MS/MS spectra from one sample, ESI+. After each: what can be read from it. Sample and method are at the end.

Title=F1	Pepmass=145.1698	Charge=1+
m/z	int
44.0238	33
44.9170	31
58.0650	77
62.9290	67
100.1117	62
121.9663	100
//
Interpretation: Composition C8H21N2+; not identified further. This scan alone may not settle the call. Some main peaks are unassigned, so the spectrum may be mixed. The spectrum may be mixed. Retention 1060 s. Collision energy 50.

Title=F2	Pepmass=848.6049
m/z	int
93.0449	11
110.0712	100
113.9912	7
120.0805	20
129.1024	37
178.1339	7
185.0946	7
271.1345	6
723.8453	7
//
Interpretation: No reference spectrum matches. Formula: undetermined. Low-mass fragments fit 129.1024 C6H13N2O+, 120.0805 C8H10N+, 110.0712 C5H8N3+, 93.0449 C5H5N2+. The spectrum may be mixed. Retention 1043 s. Collision energy 50.

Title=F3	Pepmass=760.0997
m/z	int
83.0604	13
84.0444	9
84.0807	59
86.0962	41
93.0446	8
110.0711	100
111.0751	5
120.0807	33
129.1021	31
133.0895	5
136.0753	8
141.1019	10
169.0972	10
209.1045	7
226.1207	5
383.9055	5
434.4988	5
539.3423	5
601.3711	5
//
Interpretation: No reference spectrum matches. Formula: undetermined. Low-mass fragments fit 169.0972 C8H13N2O2+, 141.1019 C7H13N2O+, 136.0753 C8H10NO+, 129.1021 C6H13N2O+, 120.0807 C8H10N+, 110.0711 C5H8N3+, 93.0446 C5H5N2+, 86.0962 C5H12N+, 84.0807 C5H10N+, 84.0444 C4H6NO+, 83.0604 C4H7N2+. The spectrum may be mixed. Retention 1042 s. Collision energy 50.

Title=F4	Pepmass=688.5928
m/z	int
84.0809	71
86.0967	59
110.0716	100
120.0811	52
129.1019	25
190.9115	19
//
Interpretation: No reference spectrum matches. Formula: undetermined. Low-mass fragments fit 129.1019 C6H13N2O+, 120.0811 C8H10N+, 110.0716 C5H8N3+, 86.0967 C5H12N+, 84.0809 C5H10N+. The spectrum may be mixed. Retention 1043 s. Collision energy 50.

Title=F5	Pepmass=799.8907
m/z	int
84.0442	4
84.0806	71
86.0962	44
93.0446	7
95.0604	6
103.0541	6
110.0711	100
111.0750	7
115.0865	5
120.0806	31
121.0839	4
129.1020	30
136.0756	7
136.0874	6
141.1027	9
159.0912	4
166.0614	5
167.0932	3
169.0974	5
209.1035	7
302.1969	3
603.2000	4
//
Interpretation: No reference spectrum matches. Formula: undetermined. Low-mass fragments fit 169.0974 C8H13N2O2+, 136.0756 C8H10NO+, 129.1020 C6H13N2O+, 120.0806 C8H10N+, 115.0865 C5H11N2O+, 110.0711 C5H8N3+, 103.0541 C8H7+, 95.0604 C5H7N2+, 93.0446 C5H5N2+, 86.0962 C5H12N+, 84.0806 C5H10N+. Retention 1045 s. Collision energy 50.

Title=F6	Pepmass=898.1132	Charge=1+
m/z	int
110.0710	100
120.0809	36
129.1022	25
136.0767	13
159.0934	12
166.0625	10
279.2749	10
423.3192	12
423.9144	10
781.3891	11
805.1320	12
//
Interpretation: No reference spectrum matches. Formula: undetermined. Low-mass fragments fit 129.1022 C6H13N2O+, 120.0809 C8H10N+, 110.0710 C5H8N3+. The spectrum may be mixed. Retention 1047 s. Collision energy 50.

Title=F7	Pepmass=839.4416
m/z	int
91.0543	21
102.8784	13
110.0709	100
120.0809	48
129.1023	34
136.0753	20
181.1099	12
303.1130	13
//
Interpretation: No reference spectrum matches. Formula: undetermined. Low-mass fragments fit 136.0753 C8H10NO+, 129.1023 C6H13N2O+, 120.0809 C8H10N+, 110.0709 C5H8N3+, 91.0543 C7H7+. The spectrum may be mixed. Retention 1041 s. Collision energy 50.

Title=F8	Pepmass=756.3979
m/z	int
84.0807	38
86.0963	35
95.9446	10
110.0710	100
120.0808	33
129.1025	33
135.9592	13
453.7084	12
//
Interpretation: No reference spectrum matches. Formula: undetermined. Low-mass fragments fit 129.1025 C6H13N2O+, 120.0808 C8H10N+, 110.0710 C5H8N3+, 86.0963 C5H12N+, 84.0807 C5H10N+. Retention 1043 s. Collision energy 50.

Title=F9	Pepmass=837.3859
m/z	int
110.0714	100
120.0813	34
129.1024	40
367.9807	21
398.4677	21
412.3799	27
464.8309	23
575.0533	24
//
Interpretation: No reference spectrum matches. Formula: undetermined. Low-mass fragments fit 129.1024 C6H13N2O+, 110.0714 C5H8N3+. The spectrum may be mixed. Retention 1043 s. Collision energy 50.

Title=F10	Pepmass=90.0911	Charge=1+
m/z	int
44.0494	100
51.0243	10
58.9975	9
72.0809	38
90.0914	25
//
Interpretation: Likely Dimethylethanolamine, CN(C)CCO (C4H11NO, [M+H]+). Class: Organonitrogen compounds. (p = 0.76) The spectrum may be mixed. Retention 1107 s. Collision energy 50.
Structure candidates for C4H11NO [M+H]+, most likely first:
- Dimethylethanolamine, CN(C)CCO, p=76%
- 2-(ethylamino)ethanol, CCNCCO, p=3%
- none of these, p=21%
Peaks:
- 44.0494: C2H6N+ (loss of C2H6O)
- 72.0809: C4H10N+ (loss of H2O)
- 90.0914: C4H12NO+ (precursor)

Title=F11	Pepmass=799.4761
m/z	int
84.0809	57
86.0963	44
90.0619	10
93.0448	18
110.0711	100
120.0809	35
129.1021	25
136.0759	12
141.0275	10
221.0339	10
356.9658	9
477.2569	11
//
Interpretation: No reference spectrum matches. Formula: undetermined. Low-mass fragments fit 136.0759 C8H10NO+, 129.1021 C6H13N2O+, 120.0809 C8H10N+, 110.0711 C5H8N3+, 93.0448 C5H5N2+, 86.0963 C5H12N+, 84.0809 C5H10N+. The spectrum may be mixed. Retention 1052 s. Collision energy 50.

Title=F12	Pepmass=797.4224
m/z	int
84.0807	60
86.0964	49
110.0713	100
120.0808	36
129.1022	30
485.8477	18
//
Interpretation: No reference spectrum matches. Formula: undetermined. Low-mass fragments fit 129.1022 C6H13N2O+, 120.0808 C8H10N+, 110.0713 C5H8N3+, 86.0964 C5H12N+, 84.0807 C5H10N+. The spectrum may be mixed. Retention 1057 s. Collision energy 50.

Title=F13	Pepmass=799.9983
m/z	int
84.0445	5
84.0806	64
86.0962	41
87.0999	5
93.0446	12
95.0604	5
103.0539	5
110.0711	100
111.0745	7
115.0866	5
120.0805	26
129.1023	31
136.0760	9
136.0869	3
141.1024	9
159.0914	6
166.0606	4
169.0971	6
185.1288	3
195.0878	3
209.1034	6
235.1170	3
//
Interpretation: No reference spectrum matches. Formula: undetermined. Low-mass fragments fit 169.0971 C8H13N2O2+, 159.0914 C10H11N2+, 141.1024 C7H13N2O+, 129.1023 C6H13N2O+, 120.0805 C8H10N+, 115.0866 C5H11N2O+, 110.0711 C5H8N3+, 103.0539 C8H7+, 93.0446 C5H5N2+, 86.0962 C5H12N+, 84.0806 C5H10N+, 84.0445 C4H6NO+. The spectrum may be mixed. Retention 1041 s. Collision energy 50.

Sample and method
Species: Homo sapiens (uninfected)
Instrument: Thermo Orbitrap Exploris 240
Health: uninfected
Material: red blood cells
Time: 8 h
Dose: 41 µM
Sample: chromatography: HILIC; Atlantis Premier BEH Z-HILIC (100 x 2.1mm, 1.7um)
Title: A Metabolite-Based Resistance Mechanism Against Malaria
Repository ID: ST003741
